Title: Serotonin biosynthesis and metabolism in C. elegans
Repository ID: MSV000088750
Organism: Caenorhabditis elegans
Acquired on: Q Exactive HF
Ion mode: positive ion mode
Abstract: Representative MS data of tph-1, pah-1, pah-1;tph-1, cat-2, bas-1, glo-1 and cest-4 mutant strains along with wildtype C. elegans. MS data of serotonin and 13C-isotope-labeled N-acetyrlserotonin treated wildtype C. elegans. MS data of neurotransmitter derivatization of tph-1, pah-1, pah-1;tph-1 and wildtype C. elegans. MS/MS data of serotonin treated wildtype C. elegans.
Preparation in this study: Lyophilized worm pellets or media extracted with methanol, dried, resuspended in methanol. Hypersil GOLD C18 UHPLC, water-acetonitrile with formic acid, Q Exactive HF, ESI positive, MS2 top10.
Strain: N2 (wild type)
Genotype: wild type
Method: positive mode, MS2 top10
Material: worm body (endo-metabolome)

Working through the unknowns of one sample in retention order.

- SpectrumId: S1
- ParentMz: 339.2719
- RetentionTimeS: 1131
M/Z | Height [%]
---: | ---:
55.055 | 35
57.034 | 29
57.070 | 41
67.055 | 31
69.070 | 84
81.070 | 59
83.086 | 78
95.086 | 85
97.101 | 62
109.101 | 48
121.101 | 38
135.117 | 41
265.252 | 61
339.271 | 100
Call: Ranked ion formulas (unconfirmed): C21H39OS+ 0.86. Assuming C21H39OS+: fragments: 265.252 C18H33O+, 135.117 C10H15+, 121.101 C9H13+, 109.101 C8H13+, 97.101 C7H13+, 95.086 C7H11+, 83.086 C6H11+, 81.070 C6H9+, 69.070 C5H9+, 67.055 C5H7+, 57.070 C4H9+, 57.034 C3H5O+, 55.055 C4H7+.

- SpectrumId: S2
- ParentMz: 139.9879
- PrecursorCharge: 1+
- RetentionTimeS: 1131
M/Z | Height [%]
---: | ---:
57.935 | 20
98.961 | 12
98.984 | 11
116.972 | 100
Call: Reads as inorganic or metal-containing ion. Estimated probability 0.80.

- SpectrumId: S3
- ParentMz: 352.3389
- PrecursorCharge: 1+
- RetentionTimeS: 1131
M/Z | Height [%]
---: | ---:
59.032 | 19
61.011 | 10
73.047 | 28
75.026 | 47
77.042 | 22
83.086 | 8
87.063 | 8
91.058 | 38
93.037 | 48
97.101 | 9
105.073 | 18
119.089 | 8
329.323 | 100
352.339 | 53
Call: Low-mass fragments fit 97.101 C7H13+, 83.086 C6H11+.

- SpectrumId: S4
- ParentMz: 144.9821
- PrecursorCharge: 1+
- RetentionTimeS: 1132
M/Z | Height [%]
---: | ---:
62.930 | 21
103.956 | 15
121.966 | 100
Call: Reads as inorganic or metal-containing ion. Estimated probability 0.80.

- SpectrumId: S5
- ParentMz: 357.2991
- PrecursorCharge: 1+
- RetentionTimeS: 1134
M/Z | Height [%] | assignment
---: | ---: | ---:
73.047 | 29 | 
75.026 | 25 | 
83.086 | 20 | C6H11+
91.058 | 43 | 
93.037 | 31 | 
95.086 | 23 | C7H11+
121.101 | 30 | C9H13+
131.052 | 100 | 
135.117 | 30 | C10H15+
247.242 | 44 | C18H31+
251.237 | 30 | C17H31O+
265.252 | 60 | C18H33O+
287.007 | 23 | 
339.270 | 40 | 
Call: Ion formula C21H41O4+; adduct and structure open. Estimated probability 0.99.

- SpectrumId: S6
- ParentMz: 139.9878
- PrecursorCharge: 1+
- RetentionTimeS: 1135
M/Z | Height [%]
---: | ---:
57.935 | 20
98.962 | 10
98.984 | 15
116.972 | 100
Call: Reads as inorganic or metal-containing ion. Estimated probability 0.80.

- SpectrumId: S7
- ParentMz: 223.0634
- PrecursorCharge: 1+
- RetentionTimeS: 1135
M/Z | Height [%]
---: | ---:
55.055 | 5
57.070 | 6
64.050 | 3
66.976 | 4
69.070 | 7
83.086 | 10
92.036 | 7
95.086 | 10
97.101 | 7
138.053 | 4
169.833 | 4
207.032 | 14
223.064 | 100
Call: Low-mass fragments fit 97.101 C7H13+, 95.086 C7H11+, 83.086 C6H11+, 69.070 C5H9+, 57.070 C4H9+, 55.055 C4H7+.

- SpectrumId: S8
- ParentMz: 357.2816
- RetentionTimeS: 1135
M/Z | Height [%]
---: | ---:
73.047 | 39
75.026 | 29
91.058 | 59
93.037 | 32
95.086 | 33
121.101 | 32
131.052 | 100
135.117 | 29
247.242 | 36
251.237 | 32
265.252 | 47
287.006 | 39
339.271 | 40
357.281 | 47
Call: Ranked ion formulas (unconfirmed): C21H41O2S+ 0.37. Neutral losses: H2O to 339.271. Low-mass fragments fit 135.117 C10H15+, 121.101 C9H13+, 95.086 C7H11+.

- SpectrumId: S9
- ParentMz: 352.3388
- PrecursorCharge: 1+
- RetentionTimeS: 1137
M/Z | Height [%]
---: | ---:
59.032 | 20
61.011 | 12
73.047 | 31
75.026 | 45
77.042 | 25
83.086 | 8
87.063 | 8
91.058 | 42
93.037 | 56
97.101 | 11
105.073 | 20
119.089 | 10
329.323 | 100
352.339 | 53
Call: Low-mass fragments fit 97.101 C7H13+, 83.086 C6H11+.

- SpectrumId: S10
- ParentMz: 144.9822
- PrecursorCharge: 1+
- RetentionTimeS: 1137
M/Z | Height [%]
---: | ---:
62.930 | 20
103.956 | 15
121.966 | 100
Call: Reads as inorganic or metal-containing ion. Estimated probability 0.80.

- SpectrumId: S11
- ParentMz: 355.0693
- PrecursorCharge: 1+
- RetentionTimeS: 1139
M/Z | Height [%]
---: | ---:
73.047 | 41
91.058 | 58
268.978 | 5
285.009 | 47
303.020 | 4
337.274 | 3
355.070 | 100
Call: Reads as siloxane background ion. Estimated probability 0.95.

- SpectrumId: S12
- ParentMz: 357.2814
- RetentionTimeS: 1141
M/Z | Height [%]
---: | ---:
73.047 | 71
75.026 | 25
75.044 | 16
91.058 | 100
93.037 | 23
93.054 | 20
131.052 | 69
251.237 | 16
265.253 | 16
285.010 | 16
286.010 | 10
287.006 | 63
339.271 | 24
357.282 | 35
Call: Neutral losses: H2O to 339.271. Low-mass fragments fit 93.054 C3H9O3+, 75.044 C3H7O2+.

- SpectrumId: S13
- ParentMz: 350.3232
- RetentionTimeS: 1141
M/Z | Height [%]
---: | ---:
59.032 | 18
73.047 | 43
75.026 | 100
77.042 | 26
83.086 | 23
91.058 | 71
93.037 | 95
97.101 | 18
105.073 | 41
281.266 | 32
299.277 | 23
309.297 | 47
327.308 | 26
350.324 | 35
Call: Low-mass fragments fit 97.101 C7H13+, 83.086 C6H11+.

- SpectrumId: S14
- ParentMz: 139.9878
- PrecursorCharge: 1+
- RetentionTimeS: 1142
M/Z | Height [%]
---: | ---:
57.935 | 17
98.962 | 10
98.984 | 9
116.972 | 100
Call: Likely nickel adduct ion: NiC4H6N2+. Estimated probability 0.60.

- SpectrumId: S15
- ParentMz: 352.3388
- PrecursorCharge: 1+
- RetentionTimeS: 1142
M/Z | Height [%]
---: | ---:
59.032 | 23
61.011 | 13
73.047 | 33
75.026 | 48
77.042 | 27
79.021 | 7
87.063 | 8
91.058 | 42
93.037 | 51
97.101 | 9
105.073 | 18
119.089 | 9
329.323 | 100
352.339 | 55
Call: Low-mass fragments fit 97.101 C7H13+.
